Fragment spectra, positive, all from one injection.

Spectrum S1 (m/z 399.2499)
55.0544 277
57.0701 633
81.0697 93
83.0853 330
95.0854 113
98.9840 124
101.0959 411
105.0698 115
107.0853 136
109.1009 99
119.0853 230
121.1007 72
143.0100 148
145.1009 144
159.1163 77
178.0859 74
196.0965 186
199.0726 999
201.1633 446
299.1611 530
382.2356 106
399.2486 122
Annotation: Likely Tri(butoxyethyl)phosphate, CCCCOCCOP(=O)(OCCOCCCC)OCCOCCCC (C18H39O7P, [M+H]+). Observed at 406 s.
Ranked candidates for C18H39O7P [M+H]+: Tri(butoxyethyl)phosphate, CCCCOCCOP(=O)(OCCOCCCC)OCCOCCCC 0.89; none of these 0.11
Peak assignments: m/z 55.0544 C4H7+; m/z 57.0701 C4H9+ from *CCCC; m/z 81.0697 C6H9+; m/z 83.0853 C6H11+; m/z 95.0854 C7H11+; m/z 98.9840 H4O4P+; m/z 101.0959 C6H13O+ from *CCOCCCC; m/z 105.0698 C8H9+; m/z 107.0853 C8H11+; m/z 109.1009 C8H13+; m/z 119.0853 C9H11+; m/z 143.0100 C2H8O5P+; m/z 145.1009 C11H13+; m/z 159.1163 C12H15+; m/z 199.0726 C6H16O5P+; m/z 201.1633 C15H21+; m/z 299.1611 C12H28O6P+ from *OP(=O)(OCCOCCCC)OCCOCCCC; m/z 399.2486 precursor

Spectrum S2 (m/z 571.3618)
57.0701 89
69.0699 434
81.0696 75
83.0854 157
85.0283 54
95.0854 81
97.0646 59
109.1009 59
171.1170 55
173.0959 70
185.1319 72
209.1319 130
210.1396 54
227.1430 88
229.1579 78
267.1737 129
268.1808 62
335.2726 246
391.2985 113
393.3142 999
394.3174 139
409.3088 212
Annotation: Ion formula probably C34H51O7+. Observed at 406 s.
Peak assignments: m/z 57.0701 C4H9+; m/z 69.0699 C5H9+; m/z 81.0696 C6H9+; m/z 83.0854 C6H11+; m/z 85.0283 C4H5O2+; m/z 95.0854 C7H11+; m/z 97.0646 C6H9O+; m/z 109.1009 C8H13+; m/z 171.1170 C13H15+; m/z 173.0959 C12H13O+; m/z 185.1319 C14H17+; m/z 209.1319 C16H17+; m/z 227.1430 C16H19O+; m/z 229.1579 C16H21O+; m/z 267.1737 C19H23O+; m/z 335.2726 C25H35+; m/z 391.2985 C28H39O+; m/z 393.3142 C28H41O+; m/z 409.3088 C28H41O2+

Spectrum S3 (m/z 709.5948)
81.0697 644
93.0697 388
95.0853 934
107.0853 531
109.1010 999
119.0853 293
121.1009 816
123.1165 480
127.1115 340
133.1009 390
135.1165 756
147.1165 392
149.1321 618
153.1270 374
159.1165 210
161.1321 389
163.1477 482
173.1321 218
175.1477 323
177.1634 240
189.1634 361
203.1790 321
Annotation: Formula candidates: C43H81O7+ (score 0.80, explains 100%). If right, neutral C43H80O7, [M+H]+. Under C43H81O7+: assigned ions: 203.1790 C15H23+, 189.1634 C14H21+, 177.1634 C13H21+, 175.1477 C13H19+, 173.1321 C13H17+, 163.1477 C12H19+, 161.1321 C12H17+, 159.1165 C12H15+, 153.1270 C10H17O+, 149.1321 C11H17+, 147.1165 C11H15+, 135.1165 C10H15+, 133.1009 C10H13+, 127.1115 C8H15O+, 123.1165 C9H15+, 119.0853 C9H11+, 109.1010 C8H13+, 107.0853 C8H11+, 95.0853 C7H11+, 93.0697 C7H9+, 81.0697 C6H9+. Observed at 406 s.

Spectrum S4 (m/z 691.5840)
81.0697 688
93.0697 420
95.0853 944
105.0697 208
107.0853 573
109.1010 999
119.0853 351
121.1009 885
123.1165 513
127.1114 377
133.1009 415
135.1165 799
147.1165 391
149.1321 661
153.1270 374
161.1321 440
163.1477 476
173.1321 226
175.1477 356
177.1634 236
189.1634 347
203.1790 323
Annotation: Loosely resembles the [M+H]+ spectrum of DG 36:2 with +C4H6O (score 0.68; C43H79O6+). Formula candidates: C43H79O6+ (score 0.58, explains 100%). If right, neutral C43H78O6, [M+H]+. Under C43H79O6+: assigned ions: 203.1790 C15H23+, 189.1634 C14H21+, 177.1634 C13H21+, 175.1477 C13H19+, 173.1321 C13H17+, 163.1477 C12H19+, 161.1321 C12H17+, 153.1270 C10H17O+, 149.1321 C11H17+, 147.1165 C11H15+, 135.1165 C10H15+, 133.1009 C10H13+, 127.1114 C8H15O+, 123.1165 C9H15+, 119.0853 C9H11+, 109.1010 C8H13+, 107.0853 C8H11+, 105.0697 C8H9+, 95.0853 C7H11+, 93.0697 C7H9+, 81.0697 C6H9+. Observed at 407 s.

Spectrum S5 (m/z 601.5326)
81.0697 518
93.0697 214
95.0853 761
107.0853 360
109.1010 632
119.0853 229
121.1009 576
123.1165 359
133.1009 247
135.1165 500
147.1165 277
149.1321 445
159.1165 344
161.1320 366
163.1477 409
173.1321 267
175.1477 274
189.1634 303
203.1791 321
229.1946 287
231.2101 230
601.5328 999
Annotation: Formula candidates: C43H69O+ (score 0.88, explains 100%). If right, neutral C43H68O, [M+H]+. Under C43H69O+: fragment formulas: 231.2101 C17H27+, 229.1946 C17H25+, 203.1791 C15H23+, 189.1634 C14H21+, 175.1477 C13H19+, 173.1321 C13H17+, 163.1477 C12H19+, 161.1320 C12H17+, 159.1165 C12H15+, 149.1321 C11H17+, 147.1165 C11H15+, 135.1165 C10H15+, 133.1009 C10H13+, 123.1165 C9H15+, 119.0853 C9H11+, 109.1010 C8H13+, 107.0853 C8H11+, 95.0853 C7H11+, 93.0697 C7H9+, 81.0697 C6H9+. Observed at 407 s.

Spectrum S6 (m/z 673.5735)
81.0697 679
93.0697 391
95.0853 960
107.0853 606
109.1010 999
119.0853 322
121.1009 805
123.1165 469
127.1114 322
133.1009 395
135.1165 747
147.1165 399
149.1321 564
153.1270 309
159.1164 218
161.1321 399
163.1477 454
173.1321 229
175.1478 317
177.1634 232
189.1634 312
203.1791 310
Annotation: Formula candidates: C43H77O5+ (score 0.58, explains 100%). If right, neutral C43H76O5, [M+H]+. Under C43H77O5+: fragments: 203.1791 C15H23+, 189.1634 C14H21+, 177.1634 C13H21+, 175.1478 C13H19+, 173.1321 C13H17+, 163.1477 C12H19+, 161.1321 C12H17+, 159.1164 C12H15+, 153.1270 C10H17O+, 149.1321 C11H17+, 147.1165 C11H15+, 135.1165 C10H15+, 133.1009 C10H13+, 127.1114 C8H15O+, 123.1165 C9H15+, 119.0853 C9H11+, 109.1010 C8H13+, 107.0853 C8H11+, 95.0853 C7H11+, 93.0697 C7H9+, 81.0697 C6H9+. Observed at 407 s.

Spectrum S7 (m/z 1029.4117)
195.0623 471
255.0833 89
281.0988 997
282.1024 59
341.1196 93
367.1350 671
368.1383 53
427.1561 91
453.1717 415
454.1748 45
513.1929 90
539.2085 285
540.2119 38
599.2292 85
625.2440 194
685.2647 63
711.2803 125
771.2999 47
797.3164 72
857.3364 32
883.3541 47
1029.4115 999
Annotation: Likely formula C46H70O24 ([M+Na]+, ion C46H70NaO24+). Observed at 408 s.
Ranked candidates for C46H70O24 [M+Na]+: CC(=O)OC(C)CC(=O)OC(C)CC(=O)OC(C)CC(=O)OC(C)CC(=O)OC(C)CC(=O)OC(C)CC(=O)OC(C)CC(=O)OC(C)CC(=O)OC(C)CC(=O)OC(C)CC(=O)OC(C)CC(=O)O (in silico) 0.22; none of these 0.78
Peak assignments: m/z 195.0623 C8H12NaO4+; m/z 255.0833 C10H16NaO6+; m/z 281.0988 C12H18NaO6+; m/z 341.1196 C14H22NaO8+; m/z 367.1350 C16H24NaO8+; m/z 427.1561 C18H28NaO10+; m/z 453.1717 C20H30NaO10+; m/z 513.1929 C22H34NaO12+; m/z 599.2292 C26H40NaO14+; m/z 625.2440 C28H42NaO14+; m/z 685.2647 C30H46NaO16+; m/z 711.2803 C32H48NaO16+; m/z 797.3164 C36H54NaO18+; m/z 883.3541 C40H60NaO20+; m/z 1029.4115 precursor

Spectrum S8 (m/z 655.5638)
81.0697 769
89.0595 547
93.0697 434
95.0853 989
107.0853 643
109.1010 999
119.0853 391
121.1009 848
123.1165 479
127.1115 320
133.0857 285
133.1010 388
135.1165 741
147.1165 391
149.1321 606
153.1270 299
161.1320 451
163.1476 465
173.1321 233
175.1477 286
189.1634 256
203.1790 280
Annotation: Fragments with one fitting formula: 173.1321 C13H17+, 163.1476 C12H19+, 161.1320 C12H17+, 153.1270 C10H17O+, 149.1321 C11H17+, 147.1165 C11H15+, 135.1165 C10H15+, 133.1010 C10H13+, 133.0857 C6H13O3+, 127.1115 C8H15O+, 123.1165 C9H15+, 119.0853 C9H11+, 109.1010 C8H13+, 107.0853 C8H11+, 95.0853 C7H11+, 93.0697 C7H9+, 89.0595 C4H9O2+, 81.0697 C6H9+. Observed at 408 s.

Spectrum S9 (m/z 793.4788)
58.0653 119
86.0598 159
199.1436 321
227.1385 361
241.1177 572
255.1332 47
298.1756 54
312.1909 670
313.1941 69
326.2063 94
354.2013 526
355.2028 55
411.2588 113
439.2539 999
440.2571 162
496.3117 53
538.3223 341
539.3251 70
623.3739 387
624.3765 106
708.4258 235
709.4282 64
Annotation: Fragments with one fitting formula: 86.0598 C4H8NO+, 58.0653 C3H8N+. Observed at 411 s.

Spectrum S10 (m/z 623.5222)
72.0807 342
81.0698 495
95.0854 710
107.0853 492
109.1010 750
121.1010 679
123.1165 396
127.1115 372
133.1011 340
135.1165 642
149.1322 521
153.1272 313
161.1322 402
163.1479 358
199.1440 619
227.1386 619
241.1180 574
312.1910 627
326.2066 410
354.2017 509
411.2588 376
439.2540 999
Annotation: Fragments with one fitting formula: 163.1479 C12H19+, 161.1322 C12H17+, 153.1272 C10H17O+, 149.1322 C11H17+, 135.1165 C10H15+, 133.1011 C10H13+, 127.1115 C8H15O+, 123.1165 C9H15+, 109.1010 C8H13+, 107.0853 C8H11+, 95.0854 C7H11+, 81.0698 C6H9+, 72.0807 C4H10N+. Observed at 412 s.

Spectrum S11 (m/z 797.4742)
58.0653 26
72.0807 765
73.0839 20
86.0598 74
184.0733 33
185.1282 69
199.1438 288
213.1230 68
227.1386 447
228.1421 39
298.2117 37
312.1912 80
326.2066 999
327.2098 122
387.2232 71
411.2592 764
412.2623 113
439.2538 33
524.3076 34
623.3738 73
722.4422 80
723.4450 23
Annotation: Ion formula probably C40H66N6NaO9+. Another ion of the same compound would help confirm this. Observed at 413 s.
Peak assignments: m/z 72.0807 C4H10N+; m/z 86.0598 C4H8NO+; m/z 185.1282 C9H17N2O2+; m/z 199.1438 C10H19N2O2+; m/z 213.1230 C10H17N2O3+; m/z 227.1386 C11H19N2O3+; m/z 312.1912 C15H26N3O4+; m/z 326.2066 C16H28N3O4+; m/z 722.4422 C38H61N5NaO7+ (C2H5NO2 lost)

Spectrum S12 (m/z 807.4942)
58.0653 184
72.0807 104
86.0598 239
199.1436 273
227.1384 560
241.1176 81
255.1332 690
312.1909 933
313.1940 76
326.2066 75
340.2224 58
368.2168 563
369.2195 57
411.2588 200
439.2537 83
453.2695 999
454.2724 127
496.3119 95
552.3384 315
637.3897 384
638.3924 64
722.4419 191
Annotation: Fragments with one fitting formula: 86.0598 C4H8NO+, 72.0807 C4H10N+, 58.0653 C3H8N+. Observed at 414 s.

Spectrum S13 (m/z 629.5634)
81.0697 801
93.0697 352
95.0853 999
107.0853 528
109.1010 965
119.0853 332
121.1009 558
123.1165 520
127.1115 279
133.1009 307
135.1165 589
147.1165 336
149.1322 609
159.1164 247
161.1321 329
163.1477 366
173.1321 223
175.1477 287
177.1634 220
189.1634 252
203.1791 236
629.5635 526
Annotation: Formula candidates: C45H73O+ (score 0.85, explains 100%). If right, neutral C45H72O, [M+H]+. Under C45H73O+: fragment formulas: 203.1791 C15H23+, 189.1634 C14H21+, 177.1634 C13H21+, 175.1477 C13H19+, 173.1321 C13H17+, 163.1477 C12H19+, 161.1321 C12H17+, 159.1164 C12H15+, 149.1322 C11H17+, 147.1165 C11H15+, 135.1165 C10H15+, 133.1009 C10H13+, 127.1115 C8H15O+, 123.1165 C9H15+, 119.0853 C9H11+, 109.1010 C8H13+, 107.0853 C8H11+, 95.0853 C7H11+, 93.0697 C7H9+, 81.0697 C6H9+. Observed at 415 s.

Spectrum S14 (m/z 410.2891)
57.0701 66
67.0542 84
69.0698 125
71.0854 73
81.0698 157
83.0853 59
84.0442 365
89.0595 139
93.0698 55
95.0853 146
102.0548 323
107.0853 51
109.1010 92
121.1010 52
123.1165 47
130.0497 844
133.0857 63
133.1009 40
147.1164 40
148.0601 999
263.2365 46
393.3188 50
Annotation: Likely formula C23H39NO5 ([M+H]+, ion C23H40NO5+). Observed at 415 s.
Peak assignments: m/z 57.0701 C4H9+; m/z 67.0542 C5H7+; m/z 69.0698 C5H9+; m/z 71.0854 C5H11+; m/z 81.0698 C6H9+; m/z 83.0853 C6H11+; m/z 84.0442 C4H6NO+; m/z 93.0698 C7H9+; m/z 95.0853 C7H11+; m/z 102.0548 C4H8NO2+; m/z 107.0853 C8H11+; m/z 109.1010 C8H13+; m/z 123.1165 C9H15+; m/z 130.0497 C5H8NO3+; m/z 147.1164 C11H15+; m/z 148.0601 C5H10NO4+; m/z 263.2365 C18H31O+

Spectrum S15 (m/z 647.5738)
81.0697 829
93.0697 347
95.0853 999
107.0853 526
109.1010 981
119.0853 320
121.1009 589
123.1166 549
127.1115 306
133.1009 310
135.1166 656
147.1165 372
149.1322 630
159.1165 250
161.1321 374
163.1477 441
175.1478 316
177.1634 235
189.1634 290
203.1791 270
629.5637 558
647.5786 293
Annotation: Ion formula probably C45H75O2+. Class: Steroids and steroid derivatives. Observed at 416 s.
Peak assignments: m/z 81.0697 C6H9+; m/z 93.0697 C7H9+; m/z 95.0853 C7H11+; m/z 107.0853 C8H11+; m/z 109.1010 C8H13+; m/z 119.0853 C9H11+; m/z 123.1166 C9H15+; m/z 127.1115 C8H15O+; m/z 133.1009 C10H13+; m/z 135.1166 C10H15+; m/z 147.1165 C11H15+; m/z 149.1322 C11H17+; m/z 159.1165 C12H15+; m/z 161.1321 C12H17+; m/z 163.1477 C12H19+; m/z 175.1478 C13H19+; m/z 177.1634 C13H21+; m/z 189.1634 C14H21+; m/z 203.1791 C15H23+; m/z 629.5637 C45H73O+ (H2O lost); m/z 647.5786 precursor

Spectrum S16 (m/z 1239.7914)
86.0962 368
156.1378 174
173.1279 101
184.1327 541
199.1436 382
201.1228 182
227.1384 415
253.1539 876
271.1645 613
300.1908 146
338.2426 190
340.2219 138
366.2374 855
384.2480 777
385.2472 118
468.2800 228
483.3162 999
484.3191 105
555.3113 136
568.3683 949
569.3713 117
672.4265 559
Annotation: Fragments with one fitting formula: 173.1279 C8H17N2O2+, 156.1378 C9H18NO+, 86.0962 C5H12N+. Observed at 417 s.

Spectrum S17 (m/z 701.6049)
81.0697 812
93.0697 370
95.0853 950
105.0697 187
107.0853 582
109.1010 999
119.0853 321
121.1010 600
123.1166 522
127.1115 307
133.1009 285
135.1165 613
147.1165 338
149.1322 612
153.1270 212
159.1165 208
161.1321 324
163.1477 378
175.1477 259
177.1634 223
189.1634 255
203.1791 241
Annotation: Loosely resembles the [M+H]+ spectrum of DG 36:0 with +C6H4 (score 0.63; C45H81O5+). Formula candidates: C45H81O5+ (score 0.61, explains 100%). If right, neutral C45H80O5, [M+H]+. Under C45H81O5+: main product ions: 203.1791 C15H23+, 189.1634 C14H21+, 177.1634 C13H21+, 175.1477 C13H19+, 163.1477 C12H19+, 161.1321 C12H17+, 159.1165 C12H15+, 153.1270 C10H17O+, 149.1322 C11H17+, 147.1165 C11H15+, 135.1165 C10H15+, 133.1009 C10H13+, 127.1115 C8H15O+, 123.1166 C9H15+, 119.0853 C9H11+, 109.1010 C8H13+, 107.0853 C8H11+, 105.0697 C8H9+, 95.0853 C7H11+, 93.0697 C7H9+, 81.0697 C6H9+. Observed at 418 s.

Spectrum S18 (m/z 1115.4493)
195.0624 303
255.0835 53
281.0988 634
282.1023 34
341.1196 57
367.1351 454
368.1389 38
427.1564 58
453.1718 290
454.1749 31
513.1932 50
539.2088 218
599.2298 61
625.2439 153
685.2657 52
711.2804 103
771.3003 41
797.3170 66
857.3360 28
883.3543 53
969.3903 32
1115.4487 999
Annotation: Likely formula C50H76O26 ([M+Na]+, ion C50H76NaO26+). Observed at 419 s.
Ranked candidates for C50H76O26 [M+Na]+: CC(=O)OC(C)CC(=O)OC(C)CC(=O)OC(C)CC(=O)OC(C)CC(=O)OC(C)CC(=O)OC(C)CC(=O)OC(C)CC(=O)OC(C)CC(=O)OC(C)CC(=O)OC(C)CC(=O)OC(C)CC(=O)OC(C)CC(=O)O (in silico) 0.15; none of these 0.85
Peak assignments: m/z 195.0624 C8H12NaO4+; m/z 255.0835 C10H16NaO6+; m/z 281.0988 C12H18NaO6+; m/z 341.1196 C14H22NaO8+; m/z 367.1351 C16H24NaO8+; m/z 427.1564 C18H28NaO10+; m/z 453.1718 C20H30NaO10+; m/z 513.1932 C22H34NaO12+; m/z 625.2439 C28H42NaO14+; m/z 685.2657 C30H46NaO16+; m/z 711.2804 C32H48NaO16+; m/z 771.3003 C34H52NaO18+; m/z 797.3170 C36H54NaO18+; m/z 969.3903 C44H66NaO22+; m/z 1115.4487 precursor

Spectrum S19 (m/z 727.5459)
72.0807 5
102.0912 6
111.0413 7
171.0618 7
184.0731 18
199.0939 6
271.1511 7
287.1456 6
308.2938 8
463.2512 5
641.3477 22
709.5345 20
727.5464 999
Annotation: Mass differences fit H2O to 709.5345. Fragments with one fitting formula: 102.0912 C5H12NO+, 72.0807 C4H10N+. Observed at 421 s.

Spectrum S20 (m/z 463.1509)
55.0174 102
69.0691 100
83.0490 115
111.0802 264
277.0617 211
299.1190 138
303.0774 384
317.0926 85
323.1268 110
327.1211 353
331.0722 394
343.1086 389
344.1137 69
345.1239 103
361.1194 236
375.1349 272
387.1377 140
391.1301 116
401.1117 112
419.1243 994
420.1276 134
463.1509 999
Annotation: Ion formula probably C24H28ClO7+. Observed at 422 s.
Peak assignments: m/z 55.0174 C3H3O+; m/z 69.0691 C5H9+; m/z 83.0490 C5H7O+; m/z 111.0802 C7H11O+; m/z 277.0617 C15H14ClO3+; m/z 299.1190 C19H20ClO+; m/z 303.0774 C17H16ClO3+; m/z 317.0926 C18H18ClO3+; m/z 323.1268 C20H19O4+; m/z 327.1211 C19H19O5+; m/z 331.0722 C18H16ClO4+; m/z 343.1086 C20H20ClO3+; m/z 345.1239 C20H22ClO3+; m/z 361.1194 C20H22ClO4+; m/z 375.1349 C21H24ClO4+ (C3H4O3 lost); m/z 391.1301 C21H24ClO5+ (C3H4O2 lost); m/z 419.1243 C22H24ClO6+ (C2H4O lost); m/z 463.1509 precursor

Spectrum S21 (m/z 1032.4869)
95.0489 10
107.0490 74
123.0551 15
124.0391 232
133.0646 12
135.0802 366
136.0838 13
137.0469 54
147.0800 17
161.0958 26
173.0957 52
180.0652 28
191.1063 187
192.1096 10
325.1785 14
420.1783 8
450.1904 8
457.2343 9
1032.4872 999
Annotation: Fragments with one fitting formula: 135.0802 C9H11O+, 124.0391 C6H6NO2+, 107.0490 C7H7O+. Observed at 423 s.

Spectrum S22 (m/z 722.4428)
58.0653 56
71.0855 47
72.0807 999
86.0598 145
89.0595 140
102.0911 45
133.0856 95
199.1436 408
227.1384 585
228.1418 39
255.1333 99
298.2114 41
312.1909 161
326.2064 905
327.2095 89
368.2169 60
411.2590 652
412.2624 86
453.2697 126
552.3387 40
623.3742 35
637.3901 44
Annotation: Ion formula probably C35H60N7O9+. Observed at 424 s.
Peak assignments: m/z 58.0653 C3H8N+; m/z 71.0855 C5H11+; m/z 72.0807 C4H10N+; m/z 86.0598 C4H8NO+; m/z 102.0911 C5H12NO+; m/z 199.1436 C10H19N2O2+; m/z 227.1384 C11H19N2O3+; m/z 255.1333 C12H19N2O4+; m/z 298.2114 C15H28N3O3+; m/z 312.1909 C15H26N3O4+; m/z 326.2064 C16H28N3O4+; m/z 368.2169 C18H30N3O5+; m/z 453.2697 C22H37N4O6+; m/z 637.3901 C31H53N6O8+ (C4H7NO lost)

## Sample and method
Source: Alternaria
Acquired on: Q Exactive
Run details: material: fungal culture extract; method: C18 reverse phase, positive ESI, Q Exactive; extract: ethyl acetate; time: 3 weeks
Data set: Chemical and Genetic Fungal Diversity
